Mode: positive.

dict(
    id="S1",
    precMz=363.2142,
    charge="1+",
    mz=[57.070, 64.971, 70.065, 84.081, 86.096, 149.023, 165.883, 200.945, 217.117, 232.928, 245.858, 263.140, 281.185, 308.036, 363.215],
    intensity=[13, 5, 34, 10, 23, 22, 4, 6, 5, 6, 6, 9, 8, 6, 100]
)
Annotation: Ion formula probably C16H32N3O4S+. What was isolated is the M+1 isotope of that ion. Elutes at 138 s.

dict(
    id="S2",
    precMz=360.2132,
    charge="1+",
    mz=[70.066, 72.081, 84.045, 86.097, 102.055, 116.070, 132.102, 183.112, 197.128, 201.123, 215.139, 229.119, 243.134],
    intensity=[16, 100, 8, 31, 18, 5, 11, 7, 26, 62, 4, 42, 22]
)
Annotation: Ion C16H30N3O6+, likely [M+H]+ of C16H29N3O6; structure open. Elutes at 139 s.
Structure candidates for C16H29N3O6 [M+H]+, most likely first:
  0.07 Val-Glu-Ile, CCC(C)C(NC(=O)C(CCC(=O)O)NC(=O)C(N)C(C)C)C(=O)O
  0.03 Glu-Val-Ile, CCC(C)C(NC(=O)C(NC(=O)C(N)CCC(=O)O)C(C)C)C(=O)O
  0.90 none of these

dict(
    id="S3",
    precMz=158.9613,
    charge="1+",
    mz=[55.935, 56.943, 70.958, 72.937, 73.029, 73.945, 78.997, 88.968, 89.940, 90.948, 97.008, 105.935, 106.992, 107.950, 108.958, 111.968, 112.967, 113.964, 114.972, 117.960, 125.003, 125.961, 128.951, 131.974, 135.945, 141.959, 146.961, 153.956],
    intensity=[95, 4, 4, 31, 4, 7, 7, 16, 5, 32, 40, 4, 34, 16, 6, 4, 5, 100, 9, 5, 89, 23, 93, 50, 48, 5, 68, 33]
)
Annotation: Likely inorganic or metal-containing ion. Elutes at 140 s.

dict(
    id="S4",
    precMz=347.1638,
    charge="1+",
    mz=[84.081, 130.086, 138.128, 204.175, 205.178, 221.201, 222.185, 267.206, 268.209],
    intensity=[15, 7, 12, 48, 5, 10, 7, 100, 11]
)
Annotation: Neutral losses: SO3 to 267.206. Fragments with one fitting formula: 138.128 C9H16N+, 130.086 C6H12NO2+, 84.081 C5H10N+. Often a marker: 84.081 (lysine or pipecolate immonium); isomers are possible. Formula candidates: C15H27N2O5S+, score 0.54. If right, neutral C15H26N2O5S, [M+H]+. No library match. Elutes at 141 s.

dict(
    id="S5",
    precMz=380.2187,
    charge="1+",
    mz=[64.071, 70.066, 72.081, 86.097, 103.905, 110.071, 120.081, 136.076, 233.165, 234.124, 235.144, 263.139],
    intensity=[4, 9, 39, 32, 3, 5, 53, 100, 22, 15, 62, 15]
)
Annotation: [M+H]+ of C19H29N3O5; a weak lead is Tyr-Val-Val, CC(C)C(NC(=O)C(NC(=O)C(N)Cc1ccc(O)cc1)C(C)C)C(=O)O or something close to it. Elutes at 141 s.
Structure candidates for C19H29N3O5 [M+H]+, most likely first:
  0.35 Tyr-Val-Val, CC(C)C(NC(=O)C(NC(=O)C(N)Cc1ccc(O)cc1)C(C)C)C(=O)O
  0.65 none of these

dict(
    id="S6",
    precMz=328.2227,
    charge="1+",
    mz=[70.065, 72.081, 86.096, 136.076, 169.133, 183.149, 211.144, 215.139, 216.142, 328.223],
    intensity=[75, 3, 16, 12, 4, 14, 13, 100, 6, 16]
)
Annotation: [M+H]+ of C16H29N3O4; a weak lead is Ile-Pro-Val, CCC(C)C(N)C(=O)N1CCCC1C(=O)NC(C(=O)O)C(C)C or something close to it. Elutes at 142 s.

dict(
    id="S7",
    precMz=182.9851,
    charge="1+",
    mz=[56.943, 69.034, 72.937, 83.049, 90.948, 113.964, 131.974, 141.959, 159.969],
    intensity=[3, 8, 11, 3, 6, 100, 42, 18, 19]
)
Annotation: Likely inorganic or metal-containing ion. Elutes at 143 s.

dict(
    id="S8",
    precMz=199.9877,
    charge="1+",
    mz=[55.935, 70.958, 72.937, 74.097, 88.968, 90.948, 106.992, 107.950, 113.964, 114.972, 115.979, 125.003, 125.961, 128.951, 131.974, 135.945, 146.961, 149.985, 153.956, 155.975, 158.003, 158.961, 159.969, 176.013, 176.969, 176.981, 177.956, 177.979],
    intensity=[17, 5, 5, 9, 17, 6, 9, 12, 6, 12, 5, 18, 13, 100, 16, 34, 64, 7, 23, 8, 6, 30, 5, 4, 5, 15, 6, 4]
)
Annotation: Likely inorganic or metal-containing ion. Elutes at 143 s.

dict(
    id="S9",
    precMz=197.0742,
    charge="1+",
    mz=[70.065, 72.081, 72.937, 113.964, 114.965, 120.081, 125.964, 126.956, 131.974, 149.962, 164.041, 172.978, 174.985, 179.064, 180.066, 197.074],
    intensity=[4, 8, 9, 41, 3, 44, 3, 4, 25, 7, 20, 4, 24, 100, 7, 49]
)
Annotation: Neutral losses: H2O to 179.064. Fragments with one fitting formula: 120.081 C8H10N+, 72.081 C4H10N+. Often a marker: 120.081 (phenylalanine immonium); isomers are possible. No formula scored well. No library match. Elutes at 143 s.

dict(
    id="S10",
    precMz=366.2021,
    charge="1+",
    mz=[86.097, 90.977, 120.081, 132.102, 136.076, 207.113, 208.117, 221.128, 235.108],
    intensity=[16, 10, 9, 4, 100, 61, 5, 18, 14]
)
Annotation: [M+H]+ of C18H27N3O5; a weak lead is Tyr-Leu-Ala, CC(C)CC(NC(=O)C(N)Cc1ccc(O)cc1)C(=O)NC(C)C(=O)O or something close to it. Elutes at 144 s.

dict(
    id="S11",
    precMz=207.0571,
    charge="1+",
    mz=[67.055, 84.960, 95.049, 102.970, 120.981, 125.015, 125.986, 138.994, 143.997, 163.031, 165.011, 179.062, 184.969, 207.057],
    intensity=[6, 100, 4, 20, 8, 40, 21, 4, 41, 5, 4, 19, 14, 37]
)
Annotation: Neutral losses: CO to 179.062. Composition C12H12ClO+; not identified further. A better scan would help confirm this. Some main peaks are unassigned, so the spectrum may be mixed. Elutes at 145 s.

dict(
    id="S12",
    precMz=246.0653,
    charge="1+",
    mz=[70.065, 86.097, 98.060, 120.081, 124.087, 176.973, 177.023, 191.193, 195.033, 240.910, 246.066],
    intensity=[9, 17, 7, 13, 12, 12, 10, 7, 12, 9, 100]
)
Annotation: [M+Na]+ of C12H14ClNO, probably Norketamine, NC1(c2ccccc2Cl)CCCCC1=O. Likely class: Benzene and substituted derivatives. This ion alone may not settle the call. Elutes at 145 s.

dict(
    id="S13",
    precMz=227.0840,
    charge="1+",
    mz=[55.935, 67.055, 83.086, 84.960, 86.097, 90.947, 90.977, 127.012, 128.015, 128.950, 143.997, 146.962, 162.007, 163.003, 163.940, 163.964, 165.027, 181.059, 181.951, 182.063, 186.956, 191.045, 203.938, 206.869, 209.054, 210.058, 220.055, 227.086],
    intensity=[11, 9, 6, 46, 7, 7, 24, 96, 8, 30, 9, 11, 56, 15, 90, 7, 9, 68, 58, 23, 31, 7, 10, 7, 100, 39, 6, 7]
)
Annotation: Fragments with one fitting formula: 86.097 C5H12N+, 83.086 C6H11+, 67.055 C5H7+. No formula scored well. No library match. Elutes at 146 s.

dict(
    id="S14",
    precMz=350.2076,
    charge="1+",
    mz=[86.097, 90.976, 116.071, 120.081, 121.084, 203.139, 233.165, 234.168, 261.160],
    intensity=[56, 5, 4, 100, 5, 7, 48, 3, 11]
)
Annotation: [M+H]+ of C18H27N3O4; a weak lead is Phe-Ile-Ala, CCC(C)C(NC(=O)C(N)Cc1ccccc1)C(=O)NC(C)C(=O)O or something close to it. Elutes at 147 s.
Structure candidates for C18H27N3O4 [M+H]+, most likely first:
  0.07 Phe-Ile-Ala, CCC(C)C(NC(=O)C(N)Cc1ccccc1)C(=O)NC(C)C(=O)O
  0.06 Leu-Phe-Ala, CC(C)CC(N)C(=O)NC(Cc1ccccc1)C(=O)NC(C)C(=O)O
  0.04 Ile-Phe-Ala, CCC(C)C(N)C(=O)NC(Cc1ccccc1)C(=O)NC(C)C(=O)O
  0.03 Phe-Ala-Ile, CCC(C)C(NC(=O)C(C)NC(=O)C(N)Cc1ccccc1)C(=O)O
  0.80 none of these

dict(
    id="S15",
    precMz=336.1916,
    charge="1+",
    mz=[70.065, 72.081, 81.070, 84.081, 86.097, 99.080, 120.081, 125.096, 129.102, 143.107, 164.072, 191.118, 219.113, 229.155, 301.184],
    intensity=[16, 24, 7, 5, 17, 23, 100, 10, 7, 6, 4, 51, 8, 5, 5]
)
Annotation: [M+H]+ of C17H25N3O4; a weak lead is Ala-Phe-Val, CC(N)C(=O)NC(Cc1ccccc1)C(=O)NC(C(=O)O)C(C)C or something close to it. Elutes at 147 s.

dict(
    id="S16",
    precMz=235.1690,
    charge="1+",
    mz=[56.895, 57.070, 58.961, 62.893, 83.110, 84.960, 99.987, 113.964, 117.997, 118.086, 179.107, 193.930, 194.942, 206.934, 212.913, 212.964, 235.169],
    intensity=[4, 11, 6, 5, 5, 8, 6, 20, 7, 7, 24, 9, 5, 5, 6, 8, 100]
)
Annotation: Neutral losses: C4H8 to 179.107. [M+H]+ of C15H22O2, probably 3,5-Ditert-butyl-4-hydroxybenzaldehyde, CC(C)(C)c1cc(C=O)cc(C(C)(C)C)c1O. Elutes at 148 s.

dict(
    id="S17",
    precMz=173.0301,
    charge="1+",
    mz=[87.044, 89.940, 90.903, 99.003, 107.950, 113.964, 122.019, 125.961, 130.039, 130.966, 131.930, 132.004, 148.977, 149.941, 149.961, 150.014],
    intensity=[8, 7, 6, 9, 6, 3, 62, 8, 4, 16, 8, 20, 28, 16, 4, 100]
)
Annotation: Likely inorganic or metal-containing ion. A better scan would help confirm this. Elutes at 148 s.

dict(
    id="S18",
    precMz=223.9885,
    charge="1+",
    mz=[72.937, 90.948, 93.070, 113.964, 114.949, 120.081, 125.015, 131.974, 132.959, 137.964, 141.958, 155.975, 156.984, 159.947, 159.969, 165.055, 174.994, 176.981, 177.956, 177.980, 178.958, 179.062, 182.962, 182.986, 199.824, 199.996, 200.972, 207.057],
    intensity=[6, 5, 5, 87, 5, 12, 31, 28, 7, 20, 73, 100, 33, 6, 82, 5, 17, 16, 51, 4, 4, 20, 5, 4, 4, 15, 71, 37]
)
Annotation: Likely inorganic or metal-containing ion. Elutes at 148 s.

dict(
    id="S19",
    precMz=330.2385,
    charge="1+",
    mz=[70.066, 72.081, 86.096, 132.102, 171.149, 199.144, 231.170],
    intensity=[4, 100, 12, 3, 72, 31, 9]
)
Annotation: Ion C16H32N3O4+, likely [M+H]+ of C16H31N3O4; structure open. Elutes at 150 s.
Structure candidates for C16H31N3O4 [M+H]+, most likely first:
  0.29 Val-Val-Leu, CC(C)CC(NC(=O)C(NC(=O)C(N)C(C)C)C(C)C)C(=O)O
  0.18 Val-Val-Ile, CCC(C)C(NC(=O)C(NC(=O)C(N)C(C)C)C(C)C)C(=O)O
  0.53 none of these

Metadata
Sample origin: Mus musculus
Mass spectrometer: Q Exactive
Preparation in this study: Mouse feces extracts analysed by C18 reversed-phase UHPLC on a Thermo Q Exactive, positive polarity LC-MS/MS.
Sample: genotype: Fpr1 knockout; medium: high-fat diet; material: feces
Title: SEED - Fpr1
Tags: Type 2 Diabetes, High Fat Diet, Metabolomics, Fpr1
